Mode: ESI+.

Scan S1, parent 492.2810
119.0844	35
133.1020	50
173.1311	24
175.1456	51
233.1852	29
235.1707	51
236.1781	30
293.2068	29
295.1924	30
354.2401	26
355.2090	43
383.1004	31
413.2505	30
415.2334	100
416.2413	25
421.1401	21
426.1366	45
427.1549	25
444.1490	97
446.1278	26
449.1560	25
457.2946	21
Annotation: Composition C23H42NO10+; not identified further. A better scan would help confirm this. Elutes at 5.3 min.

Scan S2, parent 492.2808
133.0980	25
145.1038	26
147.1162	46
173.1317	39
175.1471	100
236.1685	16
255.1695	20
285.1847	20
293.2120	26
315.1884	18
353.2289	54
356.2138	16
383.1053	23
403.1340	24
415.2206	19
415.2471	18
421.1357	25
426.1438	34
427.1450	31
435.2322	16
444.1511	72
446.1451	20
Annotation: Composition C23H42NO10+; not identified further. A better scan would help confirm this. Much of the strong signal is not assigned to this ion. Elutes at 5.3 min.

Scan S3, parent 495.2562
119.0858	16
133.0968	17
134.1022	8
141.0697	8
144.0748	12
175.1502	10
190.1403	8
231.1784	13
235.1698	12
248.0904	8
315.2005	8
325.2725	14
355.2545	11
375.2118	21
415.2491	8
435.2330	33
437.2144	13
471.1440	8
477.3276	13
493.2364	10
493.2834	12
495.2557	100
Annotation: Ion formula probably C24H40NaO9+. A better scan would help confirm this. Elutes at 5.3 min.

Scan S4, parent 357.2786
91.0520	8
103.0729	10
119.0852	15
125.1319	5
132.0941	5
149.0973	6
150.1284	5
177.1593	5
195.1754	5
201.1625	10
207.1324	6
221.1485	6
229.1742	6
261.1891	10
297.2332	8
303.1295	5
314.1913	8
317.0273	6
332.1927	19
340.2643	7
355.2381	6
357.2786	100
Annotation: Ion formula probably C24H37O2+. Elutes at 5.3 min.

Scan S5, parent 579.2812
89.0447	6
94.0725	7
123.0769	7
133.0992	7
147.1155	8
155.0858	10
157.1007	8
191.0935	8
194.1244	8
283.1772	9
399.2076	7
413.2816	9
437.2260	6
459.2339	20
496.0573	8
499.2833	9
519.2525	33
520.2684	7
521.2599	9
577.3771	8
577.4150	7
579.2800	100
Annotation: Ion formula probably C28H44NaO11+. A better scan would help confirm this. Elutes at 5.4 min.

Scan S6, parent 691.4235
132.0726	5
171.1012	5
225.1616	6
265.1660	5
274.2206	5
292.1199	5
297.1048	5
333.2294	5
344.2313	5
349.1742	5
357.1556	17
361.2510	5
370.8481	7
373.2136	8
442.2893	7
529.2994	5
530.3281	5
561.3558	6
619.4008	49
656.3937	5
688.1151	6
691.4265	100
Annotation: Not annotated. Elutes at 5.4 min.

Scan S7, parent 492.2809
105.0693	5	C8H9+
107.0866	2
119.0839	10
123.1163	2
133.1012	5	C10H13+
147.1116	2
175.1476	100	C13H19+
176.1512	9
215.1752	3
235.1740	3
254.1849	2
295.1866	8
353.2260	2
355.2098	14	C19H31O6+
413.2497	3
415.2322	48	C21H35O8+ (loss of C2H7NO2)
416.2381	10
419.1743	4
421.1351	5
444.1444	3
445.1595	2
449.1528	3
Annotation: Ion C23H42NO10+, likely [M+NH4]+ of C23H38O10; structure open. Class: Carboxylic acids and derivatives. Estimated probability 0.85. Elutes at 5.4 min.
Candidates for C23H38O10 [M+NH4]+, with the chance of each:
(4,6,7,9-tetraacetyloxy-5-propyldecan-2-yl) acetate, CCCC(C(CC(C)OC(C)=O)OC(C)=O)C(OC(C)=O)C(CC(C)OC(C)=O)OC(C)=O, p=0.09
CCCC(CC(CC(CC(CC(C)OC(C)=O)OC(C)=O)OC(C)=O)OC(C)=O)OC(C)=O (in silico), p=0.05
something else, p=0.86

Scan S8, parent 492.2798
93.0684	3
105.0704	3
107.0827	4
119.0840	6
133.1008	5	C10H13+
146.1088	3
147.1155	4
175.1474	100	C13H19+
176.1523	14
235.1624	4
355.2143	5
403.1247	2
413.2498	6
414.2599	4
415.2319	42	C21H35O8+ (loss of C2H7NO2)
416.2332	7
419.1794	2
426.1360	3
427.1465	2
435.2442	5
444.1537	3
446.1440	3
Annotation: Ion C23H42NO10+, likely [M+NH4]+ of C23H38O10; structure open. Class: Carboxylic acids and derivatives. Estimated probability 0.84. Elutes at 5.4 min.
Candidates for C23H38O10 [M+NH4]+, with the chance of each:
(4,6,7,9-tetraacetyloxy-5-propyldecan-2-yl) acetate, CCCC(C(CC(C)OC(C)=O)OC(C)=O)C(OC(C)=O)C(CC(C)OC(C)=O)OC(C)=O, p=0.09
CCCC(CC(CC(CC(CC(C)OC(C)=O)OC(C)=O)OC(C)=O)OC(C)=O)OC(C)=O (in silico), p=0.05
something else, p=0.86

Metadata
Organism: Homo sapiens
Acquired on: maXis impact HD
Run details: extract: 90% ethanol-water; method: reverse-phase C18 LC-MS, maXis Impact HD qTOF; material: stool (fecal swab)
Data set: American Gut Phase 1 - Metabolomics
Tags: human, stool, fecal, metabolome
Accession: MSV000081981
